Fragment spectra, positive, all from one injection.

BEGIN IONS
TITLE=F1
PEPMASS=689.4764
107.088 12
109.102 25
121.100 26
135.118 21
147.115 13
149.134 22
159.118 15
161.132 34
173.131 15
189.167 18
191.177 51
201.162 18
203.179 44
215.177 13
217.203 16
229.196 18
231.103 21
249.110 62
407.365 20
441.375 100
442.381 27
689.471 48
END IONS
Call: Candidate ion formulas, none certain: C44H65O6+ 0.20. By mass alone: 109.102 C8H13+. RT = 15.4 min

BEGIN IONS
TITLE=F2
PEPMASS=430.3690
95.085 2
384.340 2
394.355 3
395.360 3
397.345 10
398.349 6
412.369 11
413.341 100 C28H45O2+
414.344 25
END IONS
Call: Tentative composition C28H48NO2+. This ion alone may not settle the call. (p = 0.77). RT = 14.8 min

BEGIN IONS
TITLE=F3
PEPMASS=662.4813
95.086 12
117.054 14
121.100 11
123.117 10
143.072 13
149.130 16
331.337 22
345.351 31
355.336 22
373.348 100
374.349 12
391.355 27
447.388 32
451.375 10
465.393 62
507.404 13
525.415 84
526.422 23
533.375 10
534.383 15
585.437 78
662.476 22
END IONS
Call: By mass alone: 117.054 C5H9O3+, 95.086 C7H11+. RT = 15.4 min

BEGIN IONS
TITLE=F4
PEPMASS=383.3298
95.085 14 C7H11+
109.100 9 C8H13+
135.116 5
137.138 5
147.114 6
149.134 9
159.115 6 C12H15+
161.134 6
165.125 5
175.150 10
177.126 5 C12H17O+
177.163 7
179.142 16 C12H19O+
191.175 6
203.184 6
205.196 12 C15H25+
245.225 7 C18H29+
259.207 6 C18H27O+
273.224 5 C19H29O+
365.329 12
367.355 5
383.329 100 C27H43O+ precursor
END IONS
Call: Tentative composition C27H43O+. (p = 0.81). RT = 15.1 min

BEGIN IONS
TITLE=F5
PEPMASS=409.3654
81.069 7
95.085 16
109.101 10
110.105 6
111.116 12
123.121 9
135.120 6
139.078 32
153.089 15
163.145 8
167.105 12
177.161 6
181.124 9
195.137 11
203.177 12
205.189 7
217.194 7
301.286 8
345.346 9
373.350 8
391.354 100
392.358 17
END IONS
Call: Precursor loses H2O to 391.354. By mass alone: 111.116 C8H15+. RT = 14.8 min

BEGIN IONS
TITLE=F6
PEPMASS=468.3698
95.085 5 C7H11+
109.099 6 C8H13+
111.116 7 C8H15+
119.087 5 C9H11+
149.134 6
163.152 5
189.167 5
203.179 6
205.196 11 C15H25+
217.199 4
279.196 7 C17H27O3+
293.211 5 C18H29O3+
373.319 8
391.320 100 C25H43O3+
392.323 23
407.364 8
408.365 5
409.342 8
432.348 7 C27H46NO3+
433.405 4
450.371 6
451.369 12
END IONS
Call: Tentative composition C27H50NO5+. (p = 0.54). RT = 15.5 min

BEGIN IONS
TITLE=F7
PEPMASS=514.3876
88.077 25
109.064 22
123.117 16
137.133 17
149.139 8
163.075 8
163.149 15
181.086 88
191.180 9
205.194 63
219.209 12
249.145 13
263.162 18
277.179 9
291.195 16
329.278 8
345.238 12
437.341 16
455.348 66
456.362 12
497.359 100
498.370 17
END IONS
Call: Candidate ion formulas, none certain: C32H52NO4+ 0.67; C27H52N3O6+ 0.32. If C32H52NO4+: assigned ions: 497.359 C32H49O4+, 455.348 C30H47O3+, 437.341 C30H45O2+, 291.195 C18H27O3+, 277.179 C17H25O3+, 263.162 C16H23O3+, 249.145 C15H21O3+, 219.209 C16H27+, 205.194 C15H25+, 181.086 C10H13O3+, 163.075 C10H11O2+, 137.133 C10H17+, 109.064 C7H9O+. Precursor loses NH3 to 497.359. RT = 15.5 min

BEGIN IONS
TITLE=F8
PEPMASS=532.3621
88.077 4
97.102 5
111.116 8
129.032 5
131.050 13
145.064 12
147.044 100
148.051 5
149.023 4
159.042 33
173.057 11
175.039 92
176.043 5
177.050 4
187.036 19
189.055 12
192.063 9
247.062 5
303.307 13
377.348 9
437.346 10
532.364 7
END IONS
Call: By mass alone: 111.116 C8H15+, 97.102 C7H13+. RT = 15.0 min

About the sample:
Species: Euphorbia fiherenensis
Instrument: Maxis II q-TOF
Preparation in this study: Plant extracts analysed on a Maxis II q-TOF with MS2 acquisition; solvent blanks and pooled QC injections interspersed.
Data set: Various plant parts
Keywords: Euphorbia, LC-MS
